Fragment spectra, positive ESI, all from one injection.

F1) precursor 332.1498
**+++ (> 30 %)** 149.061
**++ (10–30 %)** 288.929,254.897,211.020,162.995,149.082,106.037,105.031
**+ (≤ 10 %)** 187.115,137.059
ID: Best ion formula, uncertain: C18H22NO5+. RT = 338 s

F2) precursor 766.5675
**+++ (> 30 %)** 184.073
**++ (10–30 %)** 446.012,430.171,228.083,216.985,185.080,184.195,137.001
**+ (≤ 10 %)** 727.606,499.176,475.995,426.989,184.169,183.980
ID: Best ion formula, uncertain: C44H81NO7P+. This scan alone may not settle the call. RT = 403 s

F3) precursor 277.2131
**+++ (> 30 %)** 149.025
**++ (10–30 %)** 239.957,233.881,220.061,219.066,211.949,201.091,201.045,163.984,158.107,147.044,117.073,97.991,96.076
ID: Ion formula C16H30NaO2+; adduct and structure open. Another ion of the same compound would help confirm this. Much of the strong signal is not assigned to this ion. RT = 437 s

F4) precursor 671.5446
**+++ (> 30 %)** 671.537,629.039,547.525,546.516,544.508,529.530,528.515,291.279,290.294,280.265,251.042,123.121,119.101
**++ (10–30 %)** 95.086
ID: Fragments with one fitting formula: 95.086 C7H11+. RT = 482 s

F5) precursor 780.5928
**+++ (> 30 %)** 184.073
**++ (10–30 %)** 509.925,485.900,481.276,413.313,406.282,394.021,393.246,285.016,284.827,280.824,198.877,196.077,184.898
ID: Best ion formula, uncertain: C45H83NO7P+. RT = 493 s

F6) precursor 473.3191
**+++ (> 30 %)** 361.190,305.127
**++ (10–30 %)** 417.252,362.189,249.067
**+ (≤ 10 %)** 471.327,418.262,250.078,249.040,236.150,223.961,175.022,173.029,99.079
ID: Ion formula C29H46O3P+; adduct and structure open. This scan alone may not settle the call. RT = 510 s

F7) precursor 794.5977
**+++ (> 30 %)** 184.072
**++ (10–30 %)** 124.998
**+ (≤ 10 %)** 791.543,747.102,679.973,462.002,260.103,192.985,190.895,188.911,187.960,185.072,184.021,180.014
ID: Best ion formula, uncertain: C46H85NO7P+. This scan alone may not settle the call. RT = 605 s

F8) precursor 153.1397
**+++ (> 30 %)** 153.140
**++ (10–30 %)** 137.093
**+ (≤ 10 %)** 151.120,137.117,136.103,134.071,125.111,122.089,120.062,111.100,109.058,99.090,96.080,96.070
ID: Best ion formula, uncertain: C9H17N2+. This scan alone may not settle the call. RT = 733 s

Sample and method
Organism: Oculina patagonica
MS platform: maXis
Setting: 20 °C
Material: coral tissue
Treatment: vibrio coculture in membrane
Method: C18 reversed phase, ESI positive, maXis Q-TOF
Project: Metabolomes from O. patagonica - V. mediterranei - V. coralliilyticus co-cultures
Repository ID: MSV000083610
